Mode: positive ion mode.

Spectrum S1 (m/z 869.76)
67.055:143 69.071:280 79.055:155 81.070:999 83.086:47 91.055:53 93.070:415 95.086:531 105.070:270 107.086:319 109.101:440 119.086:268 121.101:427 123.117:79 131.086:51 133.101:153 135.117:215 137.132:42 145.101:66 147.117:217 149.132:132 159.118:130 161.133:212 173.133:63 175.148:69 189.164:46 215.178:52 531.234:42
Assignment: Small ions: 131.086 C10H11+, 119.086 C9H11+, 109.101 C8H13+, 107.086 C8H11+, 105.070 C8H9+, 95.086 C7H11+, 93.070 C7H9+, 91.055 C7H7+, 81.070 C6H9+, 79.055 C6H7+, 69.071 C5H9+, 67.055 C5H7+. Eluted at 639 s.

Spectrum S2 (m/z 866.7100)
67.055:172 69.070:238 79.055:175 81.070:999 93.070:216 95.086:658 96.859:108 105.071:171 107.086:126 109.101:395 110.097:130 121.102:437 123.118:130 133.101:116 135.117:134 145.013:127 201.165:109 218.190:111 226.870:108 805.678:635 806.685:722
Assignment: Small ions: 110.097 C7H12N+, 109.101 C8H13+, 107.086 C8H11+, 105.071 C8H9+, 95.086 C7H11+, 93.070 C7H9+, 81.070 C6H9+, 79.055 C6H7+, 69.070 C5H9+, 67.055 C5H7+. Eluted at 657 s.

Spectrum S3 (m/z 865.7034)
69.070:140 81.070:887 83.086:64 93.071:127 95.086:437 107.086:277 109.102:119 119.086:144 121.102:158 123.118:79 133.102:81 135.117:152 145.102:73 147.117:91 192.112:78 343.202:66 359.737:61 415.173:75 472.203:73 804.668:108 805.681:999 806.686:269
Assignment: Small ions: 119.086 C9H11+, 109.102 C8H13+, 107.086 C8H11+, 95.086 C7H11+, 93.071 C7H9+, 83.086 C6H11+, 81.070 C6H9+, 69.070 C5H9+. Eluted at 659 s.

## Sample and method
Species: Euphorbiaceae
Acquired on: Q-Exactive Plus
Preparation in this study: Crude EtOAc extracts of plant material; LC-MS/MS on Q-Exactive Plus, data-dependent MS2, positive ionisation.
Method: Q-Exactive Plus, ddMS2, positive mode
Material: plant crude extract
Extract: ethyl acetate
Setting: New Caledonia
Study: New Caledonian Euphorbiaceae part2
